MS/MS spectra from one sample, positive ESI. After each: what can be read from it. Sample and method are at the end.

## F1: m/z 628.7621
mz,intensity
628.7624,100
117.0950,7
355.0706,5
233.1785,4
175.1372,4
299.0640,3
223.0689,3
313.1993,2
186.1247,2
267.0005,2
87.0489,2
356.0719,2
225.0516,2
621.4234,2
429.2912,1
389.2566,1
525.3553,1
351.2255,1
Likely siloxane background ion. This scan alone may not settle the call. RT = 9.1 min

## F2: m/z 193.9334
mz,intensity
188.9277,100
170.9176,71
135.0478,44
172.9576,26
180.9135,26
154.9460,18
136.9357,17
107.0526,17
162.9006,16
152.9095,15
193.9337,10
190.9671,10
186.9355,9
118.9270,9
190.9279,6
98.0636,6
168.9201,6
Likely inorganic or metal-containing ion. RT = 10.0 min

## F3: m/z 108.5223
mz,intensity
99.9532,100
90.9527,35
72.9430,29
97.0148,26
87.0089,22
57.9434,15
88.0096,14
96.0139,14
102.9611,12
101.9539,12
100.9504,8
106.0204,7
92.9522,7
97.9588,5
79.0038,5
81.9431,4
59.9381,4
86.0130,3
Likely inorganic or metal-containing ion. RT = 9.8 min

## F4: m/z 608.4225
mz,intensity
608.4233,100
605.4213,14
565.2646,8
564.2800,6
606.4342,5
Best ion formula, uncertain: C36H60NNaO3P+. Another ion of the same compound would help confirm this. RT = 9.3 min

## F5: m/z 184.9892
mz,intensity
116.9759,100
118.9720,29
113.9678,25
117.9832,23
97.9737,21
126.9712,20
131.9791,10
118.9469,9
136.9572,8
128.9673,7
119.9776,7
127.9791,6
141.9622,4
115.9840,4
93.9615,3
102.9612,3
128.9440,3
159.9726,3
Likely inorganic or metal-containing ion. RT = 9.8 min

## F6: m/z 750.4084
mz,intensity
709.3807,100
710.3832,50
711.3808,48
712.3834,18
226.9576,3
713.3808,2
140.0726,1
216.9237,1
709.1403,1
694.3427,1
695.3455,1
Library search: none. Formula candidates: C32H65NO16P+, score 0.08. RT = 9.7 min

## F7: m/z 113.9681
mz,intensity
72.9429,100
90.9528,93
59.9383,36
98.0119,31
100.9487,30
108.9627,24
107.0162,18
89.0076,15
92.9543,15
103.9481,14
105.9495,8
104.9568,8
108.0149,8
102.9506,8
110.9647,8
Likely inorganic or metal-containing ion. RT = 9.8 min

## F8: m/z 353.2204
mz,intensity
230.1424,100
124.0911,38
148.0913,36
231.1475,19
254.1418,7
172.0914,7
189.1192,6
Reads as magnesium adduct ion (MgC13H35N3O4S+). This scan alone may not settle the call. RT = 9.7 min

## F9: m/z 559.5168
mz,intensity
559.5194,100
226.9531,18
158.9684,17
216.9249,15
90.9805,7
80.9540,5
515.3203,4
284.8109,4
Likely inorganic or metal-containing ion. RT = 9.6 min

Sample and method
Sample origin: Staphylococcus aureus
Instrument: maXis
Preparation in this study: Untargeted reversed-phase C18 HRLC-MS/MS on a maXis instrument.
Study design: Untargeted metabolomics of Staphylococcus aureus grown in cation-adjusted Mueller-Hinton broth (CA-MHB) as part of an antimicrobial resistance metabolomics project.
Sample metadata: medium: CA-MHB; method: RP-C18 untargeted HRLC-MS/MS, maXis
Study: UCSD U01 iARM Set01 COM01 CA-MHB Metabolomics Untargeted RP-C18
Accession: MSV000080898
